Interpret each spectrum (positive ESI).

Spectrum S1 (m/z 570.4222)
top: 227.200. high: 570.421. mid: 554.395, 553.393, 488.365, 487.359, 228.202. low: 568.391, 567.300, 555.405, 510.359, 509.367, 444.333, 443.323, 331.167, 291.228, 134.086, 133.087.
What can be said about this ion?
[M+NH4]+ of C28H56O10; a weak lead is CCCCCCCCCCCC(=O)OCCOCCOCCOCCOCCOCCOCCOCCO or something close to it. Estimated probability 0.50. RT = 6.4 min.
Assigned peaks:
570.421 C28H60NO10+ (precursor)
553.393 C28H57O10+ (NH3 lost)
487.359 C27H51O7+ (CH9NO3 lost)
227.200 C14H27O2+
133.087 C6H13O3+
Ranked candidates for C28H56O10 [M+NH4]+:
50% CCCCCCCCCCCC(=O)OCCOCCOCCOCCOCCOCCOCCOCCO
50% something else

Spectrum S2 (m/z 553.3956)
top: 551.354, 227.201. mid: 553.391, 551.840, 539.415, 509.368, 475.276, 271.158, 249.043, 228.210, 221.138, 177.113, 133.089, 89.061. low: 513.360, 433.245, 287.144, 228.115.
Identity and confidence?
Ion formula probably C28H57O10+. Estimated probability 0.58. RT = 6.4 min.
Assigned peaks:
553.391 C28H57O10+ (precursor)
513.360 C25H53O10+ (C3H4 lost)
509.368 C26H53O9+ (C2H4O lost)
227.201 C14H27O2+
221.138 C10H21O5+
177.113 C8H17O4+
89.061 C4H9O2+
Ranked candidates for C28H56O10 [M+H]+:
38% CCCCCCCCCCCC(=O)OCCOCCOCCOCCOCCOCCOCCOCCO
62% something else

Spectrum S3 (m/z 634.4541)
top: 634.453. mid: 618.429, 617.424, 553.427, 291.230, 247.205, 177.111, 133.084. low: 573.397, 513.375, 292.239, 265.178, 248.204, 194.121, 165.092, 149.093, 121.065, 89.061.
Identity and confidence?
[M+NH4]+ of C33H60O10, probably Nonoxynol-9, CCCCCCCCCc1ccc(OCCOCCOCCOCCOCCOCCOCCOCCOCCO)cc1. Estimated probability 0.77. RT = 6.5 min.
Assigned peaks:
634.453 C33H64NO10+ (precursor)
617.424 C33H61O10+ (NH3 lost)
573.397 C31H57O9+ from *OCCOCCOCCOCCOCCOCCOCCOCCOc1ccc(CCCCCCCCC)cc1
553.427 C29H61O9+ (C4H3NO lost)
513.375 C29H53O7+ from *CCOCCOCCOCCOCCOCCOCCOc1ccc(CCCCCCCCC)cc1
291.230 C19H31O2+ from *CCOCCOc1ccc(CCCCCCCCC)cc1
265.178 C16H25O3+
247.205 C17H27O+ from *CCOc1ccc(CCCCCCCCC)cc1
177.111 C8H17O4+ from *CCOCCOCCOCCO
165.092 C10H13O2+
133.084 C6H13O3+ from *CCOCCOCCO
121.065 C8H9O+
89.061 C4H9O2+ from *CCOCCO
Ranked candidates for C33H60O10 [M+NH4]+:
77% Nonoxynol-9, CCCCCCCCCc1ccc(OCCOCCOCCOCCOCCOCCOCCOCCOCCO)cc1
4% CCC(C)CCC(CC)c1ccc(OCCOCCOCCOCCOCCOCCOCCOCCOCCO)cc1
4% CCCCCCCCCc1ccccc1OCCOCCOCCOCCOCCOCCOCCOCCOCCO
3% CCC(C)CC(C)(CC)c1ccc(OCCOCCOCCOCCOCCOCCOCCOCCOCCO)cc1
12% something else

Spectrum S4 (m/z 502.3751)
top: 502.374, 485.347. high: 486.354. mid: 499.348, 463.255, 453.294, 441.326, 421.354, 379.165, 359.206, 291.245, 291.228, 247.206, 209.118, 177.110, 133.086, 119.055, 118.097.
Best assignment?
Ion C27H52NO7+, likely [M+NH4]+ of C27H48O7; structure open. This scan alone may not settle the call. Estimated probability 0.78. RT = 6.6 min.
Assigned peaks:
502.374 C27H52NO7+ (precursor)
485.347 C27H49O7+ (NH3 lost)
421.354 C23H49O6+ (C4H3NO lost)
359.206 C18H31O7+
247.206 C17H27O+
209.118 C12H17O3+
Ranked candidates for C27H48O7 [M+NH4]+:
36% CCCCCCC(C)(C)c1ccc(OCCOCCOCCOCCOCCOCCO)cc1
64% something else

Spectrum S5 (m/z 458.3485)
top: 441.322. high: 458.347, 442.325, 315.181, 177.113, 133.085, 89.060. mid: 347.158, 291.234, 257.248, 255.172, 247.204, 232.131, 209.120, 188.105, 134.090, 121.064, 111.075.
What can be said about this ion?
Ion C25H48NO6+, likely [M+NH4]+ of C25H44O6; structure open. This scan alone may not settle the call. Estimated probability 0.91. RT = 6.6 min.
Assigned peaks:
458.347 C25H48NO6+ (precursor)
441.322 C25H45O6+ (NH3 lost)
315.181 C16H27O6+
257.248 C16H33O2+
247.204 C17H27O+
188.105 C12H14NO+
121.064 C8H9O+
Ranked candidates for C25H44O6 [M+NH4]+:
37% CCCCCCC(C)(C)c1ccc(OCCOCCOCCOCCOCCO)cc1
5% CCCCCCCCCc1ccc(OCCOCCOCCOCCOCCO)cc1
3% CCCCCC(C)(CC)c1ccc(OCCOCCOCCOCCOCCO)cc1
55% something else

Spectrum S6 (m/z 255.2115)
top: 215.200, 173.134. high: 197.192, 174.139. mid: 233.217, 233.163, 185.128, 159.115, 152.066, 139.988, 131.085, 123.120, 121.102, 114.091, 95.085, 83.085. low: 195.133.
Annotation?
The ion is C19H27+. This scan alone may not settle the call. RT = 6.6 min

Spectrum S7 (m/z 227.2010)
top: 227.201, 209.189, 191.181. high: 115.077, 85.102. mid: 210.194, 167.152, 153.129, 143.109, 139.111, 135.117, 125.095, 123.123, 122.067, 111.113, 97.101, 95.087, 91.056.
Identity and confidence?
[M+H]+ of C14H26O2; a weak lead is delta-Tetradecalactone, CCCCCCCCCC1CCCC(=O)O1 or something close to it. Estimated probability 0.50. RT = 6.6 min.
Assigned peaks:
227.201 C14H27O2+ (precursor)
209.189 C14H25O+ (H2O lost)
191.181 C14H23+ (2 H2O lost)
139.111 C9H15O+ (C5H12O lost)
125.095 C8H13O+
115.077 C6H11O2+
97.101 C7H13+
95.087 C7H11+
85.102 C6H13+
Ranked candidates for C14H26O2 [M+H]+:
36% delta-Tetradecalactone, CCCCCCCCCC1CCCC(=O)O1
7% gamma-Tetradecalactone, CCCCCCCCCCC1CCC(=O)O1
4% 8-heptyloxocan-2-one, CCCCCCCC1CCCCCC(=O)O1
53% something else

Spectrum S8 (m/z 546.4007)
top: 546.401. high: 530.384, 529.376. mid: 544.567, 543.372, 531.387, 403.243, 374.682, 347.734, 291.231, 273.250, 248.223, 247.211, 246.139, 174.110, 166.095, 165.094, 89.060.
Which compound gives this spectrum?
[M+NH4]+ of C29H52O8; a weak lead is CCCCCCCCCc1ccc(OCCOCCOCCOCCOCCOCCOCCO)cc1 or something close to it. This scan alone may not settle the call. Estimated probability 0.51. RT = 6.6 min.
Assigned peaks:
546.401 C29H56NO8+ (precursor)
529.376 C29H53O8+ (NH3 lost)
291.231 C19H31O2+
248.223 C13H30NO3+
174.110 C8H16NO3+
Ranked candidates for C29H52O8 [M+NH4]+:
17% CCCCCCC(C)(C)c1ccc(OCCOCCOCCOCCOCCOCCOCCO)cc1
10% CCCCCCCCCc1ccc(OCCOCCOCCOCCOCCOCCOCCO)cc1
73% something else

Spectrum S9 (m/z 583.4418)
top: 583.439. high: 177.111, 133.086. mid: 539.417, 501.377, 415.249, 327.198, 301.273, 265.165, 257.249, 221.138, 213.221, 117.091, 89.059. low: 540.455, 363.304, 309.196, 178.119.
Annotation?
[M+H]+ of C30H62O10; a weak lead is Polidocanol, CCCCCCCCCCCCOCCOCCOCCOCCOCCOCCOCCOCCOCCO or something close to it. Estimated probability 0.55. RT = 6.7 min.
Assigned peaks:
583.439 C30H63O10+ (precursor)
539.417 C28H59O9+ (C2H4O lost)
501.377 C28H53O7+ (C2H10O3 lost)
415.249 C18H39O10+
327.198 C14H31O8+
301.273 C18H37O3+
265.165 C12H25O6+
257.249 C16H33O2+
221.138 C10H21O5+
213.221 C14H29O+
177.111 C8H17O4+
133.086 C6H13O3+
117.091 C6H13O2+
89.059 C4H9O2+
Ranked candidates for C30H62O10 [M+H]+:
55% Polidocanol, CCCCCCCCCCCCOCCOCCOCCOCCOCCOCCOCCOCCOCCO
45% something else

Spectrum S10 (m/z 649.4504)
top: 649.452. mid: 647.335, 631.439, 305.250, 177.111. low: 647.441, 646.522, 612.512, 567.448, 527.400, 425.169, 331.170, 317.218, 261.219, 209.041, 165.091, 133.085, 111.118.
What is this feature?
Ion formula probably C32H66NaO11+. Another ion of the same compound would help confirm this. Estimated probability 0.72. RT = 6.7 min.
Assigned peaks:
649.452 C32H66NaO11+ (precursor)
631.439 C32H64NaO10+ (H2O lost)
567.448 C30H63O9+ (C2H3NaO2 lost)
527.400 C30H55O7+
305.250 C20H33O2+
177.111 C8H17O4+
165.091 C10H13O2+
133.085 C6H13O3+
111.118 C8H15+

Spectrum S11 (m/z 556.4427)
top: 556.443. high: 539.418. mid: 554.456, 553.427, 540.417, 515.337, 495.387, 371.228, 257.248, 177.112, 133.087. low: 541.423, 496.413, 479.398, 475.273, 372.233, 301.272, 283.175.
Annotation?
[M+NH4]+ of C28H58O9; a weak lead is Octaethylene glycol monododecyl ether, CCCCCCCCCCCCOCCOCCOCCOCCOCCOCCOCCOCCO or something close to it. Class: Organooxygen compounds. Estimated probability 0.56. RT = 6.7 min.
Assigned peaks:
556.443 C28H62NO9+ (precursor)
539.418 C28H59O9+ (NH3 lost)
495.387 C26H55O8+ (C2H7NO lost)
479.398 C26H55O7+ (C2H7NO2 lost)
371.228 C16H35O9+
301.272 C18H37O3+
283.175 C12H27O7+
257.248 C16H33O2+
177.112 C8H17O4+
133.087 C6H13O3+
Ranked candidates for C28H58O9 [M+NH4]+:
56% Octaethylene glycol monododecyl ether, CCCCCCCCCCCCOCCOCCOCCOCCOCCOCCOCCOCCO
44% something else

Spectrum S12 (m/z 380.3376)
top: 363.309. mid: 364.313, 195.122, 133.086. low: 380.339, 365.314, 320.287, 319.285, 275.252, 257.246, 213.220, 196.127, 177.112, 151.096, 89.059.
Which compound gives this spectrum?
[M+NH4]+ of C20H42O5; probably 3,6,9,12-Tetraoxatetracosan-1-ol, CCCCCCCCCCCCOCCOCCOCCOCCO or a near isomer. Estimated probability 0.85. RT = 6.7 min.
Assigned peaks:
380.339 C20H46NO5+ (precursor)
363.309 C20H43O5+ (NH3 lost)
195.122 C8H19O5+
Ranked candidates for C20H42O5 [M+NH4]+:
85% 3,6,9,12-Tetraoxatetracosan-1-ol, CCCCCCCCCCCCOCCOCCOCCOCCO
15% something else

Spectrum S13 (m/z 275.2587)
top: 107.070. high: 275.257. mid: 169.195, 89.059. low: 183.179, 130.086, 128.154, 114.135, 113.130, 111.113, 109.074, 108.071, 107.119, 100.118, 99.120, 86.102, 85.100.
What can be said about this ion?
[M+H]+ of C16H34O3; probably 2-(2-dodecoxyethoxy)ethanol, CCCCCCCCCCCCOCCOCCO or a near isomer. Estimated probability 0.79. RT = 6.7 min.
Assigned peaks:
275.257 C16H35O3+ (precursor)
169.195 C12H25+
107.070 C4H11O3+
85.100 C6H13+
Ranked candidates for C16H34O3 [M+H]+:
79% 2-(2-dodecoxyethoxy)ethanol, CCCCCCCCCCCCOCCOCCO
21% something else

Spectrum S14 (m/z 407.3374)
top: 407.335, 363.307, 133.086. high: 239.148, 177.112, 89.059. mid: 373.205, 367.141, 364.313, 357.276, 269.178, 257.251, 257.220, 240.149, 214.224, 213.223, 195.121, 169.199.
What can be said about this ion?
[M+H]+ of C22H46O6; a weak lead is Laureth-5, CCCCCCCCCCCCOCCOCCOCCOCCOCCO or something close to it. Estimated probability 0.58. RT = 6.7 min.
Assigned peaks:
407.335 C22H47O6+ (precursor)
363.307 C20H43O5+ (C2H4O lost)
239.148 C10H23O6+
213.223 C14H29O+
195.121 C8H19O5+
Ranked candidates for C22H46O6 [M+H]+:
43% Laureth-5, CCCCCCCCCCCCOCCOCCOCCOCCOCCO
4% CCCCCCCC(C)CCCOCCOCCOCCOCCOCCO
4% CCCCCCCCCC(C)COCCOCCOCCOCCOCCO
49% something else

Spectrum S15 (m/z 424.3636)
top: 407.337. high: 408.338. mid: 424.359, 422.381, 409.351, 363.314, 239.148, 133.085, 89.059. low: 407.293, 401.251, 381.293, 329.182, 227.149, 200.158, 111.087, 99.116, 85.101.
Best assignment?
[M+NH4]+ of C22H46O6; a weak lead is Laureth-5, CCCCCCCCCCCCOCCOCCOCCOCCOCCO or something close to it. Class: Organooxygen compounds. Estimated probability 0.61. RT = 6.7 min.
Assigned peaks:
424.359 C22H50NO6+ (precursor)
407.337 C22H47O6+ (NH3 lost)
363.314 C20H43O5+ (C2H7NO lost)
239.148 C10H23O6+
Ranked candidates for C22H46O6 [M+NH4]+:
61% Laureth-5, CCCCCCCCCCCCOCCOCCOCCOCCOCCO
4% CC(C)CCCCCCCCCOCCOCCOCCOCCOCCO
3% CCCCCC(C)CCCCCOCCOCCOCCOCCOCCO
3% CCCCCCC(C)CCCCOCCOCCOCCOCCOCCO
29% something else

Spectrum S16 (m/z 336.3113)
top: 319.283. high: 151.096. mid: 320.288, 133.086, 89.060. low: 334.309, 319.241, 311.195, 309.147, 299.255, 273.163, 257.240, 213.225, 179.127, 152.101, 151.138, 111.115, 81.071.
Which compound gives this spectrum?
[M+NH4]+ of C18H38O4; probably Triethylene Glycol Monododecyl Ether, CCCCCCCCCCCCOCCOCCOCCO or a near isomer. Class: Organooxygen compounds. Estimated probability 0.79. RT = 6.7 min.
Assigned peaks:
319.283 C18H39O4+ (NH3 lost)
151.096 C6H15O4+
Ranked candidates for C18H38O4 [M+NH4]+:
79% Triethylene Glycol Monododecyl Ether, CCCCCCCCCCCCOCCOCCOCCO
21% something else

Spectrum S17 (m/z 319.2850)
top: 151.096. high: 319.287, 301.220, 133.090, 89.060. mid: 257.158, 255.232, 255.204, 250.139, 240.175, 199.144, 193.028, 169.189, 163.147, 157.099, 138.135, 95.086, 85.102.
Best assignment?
Ion C18H39O4+, likely [M+H]+ of C18H38O4; structure open. RT = 6.8 min

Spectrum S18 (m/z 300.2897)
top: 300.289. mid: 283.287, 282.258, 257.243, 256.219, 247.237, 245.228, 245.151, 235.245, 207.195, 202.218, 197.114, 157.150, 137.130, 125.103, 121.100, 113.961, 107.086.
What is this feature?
Ion formula probably C18H38NO2+. RT = 6.8 min

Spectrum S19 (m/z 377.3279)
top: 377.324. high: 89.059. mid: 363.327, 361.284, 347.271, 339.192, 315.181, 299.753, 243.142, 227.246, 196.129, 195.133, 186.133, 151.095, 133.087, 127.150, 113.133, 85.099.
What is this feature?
Ion formula probably C21H45O5+. RT = 6.8 min

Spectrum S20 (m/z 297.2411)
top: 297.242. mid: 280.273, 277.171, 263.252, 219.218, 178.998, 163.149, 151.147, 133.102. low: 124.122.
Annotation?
Ion formula probably C16H34NaO3+. Another ion of the same compound would help confirm this. RT = 6.8 min

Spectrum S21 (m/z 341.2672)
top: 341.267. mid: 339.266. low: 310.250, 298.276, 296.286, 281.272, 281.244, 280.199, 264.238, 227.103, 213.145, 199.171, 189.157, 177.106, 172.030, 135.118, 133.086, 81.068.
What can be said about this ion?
Ion formula probably C18H38NaO4+. Another ion of the same compound would help confirm this. RT = 6.8 min

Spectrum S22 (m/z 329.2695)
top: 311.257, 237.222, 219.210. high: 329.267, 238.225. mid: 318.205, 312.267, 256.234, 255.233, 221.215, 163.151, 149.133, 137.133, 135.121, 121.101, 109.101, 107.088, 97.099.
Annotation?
Likely the lipid MG 16:1 (C19H36O4, [M+H]+). Estimated probability 0.74. RT = 6.8 min.
Assigned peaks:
329.267 C19H37O4+ (precursor)
311.257 C19H35O3+ (H2O lost)
255.233 C16H31O2+ (C3H6O2 lost)
237.222 C16H29O+ (C3H8O3 lost)
219.210 C16H27+
149.133 C11H17+
137.133 C10H17+
121.101 C9H13+
109.101 C8H13+

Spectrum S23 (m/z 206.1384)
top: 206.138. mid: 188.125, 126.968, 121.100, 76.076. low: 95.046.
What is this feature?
The ion is C9H20NO4+. RT = 6.8 min

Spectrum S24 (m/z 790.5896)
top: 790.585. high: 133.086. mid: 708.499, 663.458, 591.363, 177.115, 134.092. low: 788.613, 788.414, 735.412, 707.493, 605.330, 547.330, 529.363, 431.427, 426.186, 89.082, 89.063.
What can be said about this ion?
Ion formula probably C39H84NO14+. The call may need more than this one scan. Estimated probability 0.54. RT = 6.8 min.
Assigned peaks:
790.585 C39H84NO14+ (precursor)
591.363 C26H55O14+
547.330 C24H51O13+
529.363 C25H53O11+
431.427 C30H55O+
133.086 C6H13O3+

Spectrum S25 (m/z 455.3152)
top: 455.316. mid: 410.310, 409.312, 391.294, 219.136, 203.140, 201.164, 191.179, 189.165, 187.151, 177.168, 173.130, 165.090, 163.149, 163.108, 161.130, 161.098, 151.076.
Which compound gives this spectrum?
Ion formula probably C29H43O4+. Estimated probability 0.84. RT = 6.9 min.
Assigned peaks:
455.316 C29H43O4+ (precursor)
409.312 C28H41O2+ (CH2O2 lost)
391.294 C28H39O+ (CH2O2 + H2O lost)
219.136 C14H19O2+
201.164 C15H21+
191.179 C14H23+
189.165 C14H21+
165.090 C10H13O2+
163.149 C12H19+
151.076 C9H11O2+

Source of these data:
Sample origin: Homo sapiens
Acquired on: maXis
Study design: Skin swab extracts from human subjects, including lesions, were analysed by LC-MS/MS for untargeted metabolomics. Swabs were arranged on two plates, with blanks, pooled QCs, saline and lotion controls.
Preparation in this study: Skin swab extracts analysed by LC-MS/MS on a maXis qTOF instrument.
Material: skin swab extract
Data set: skin swabs
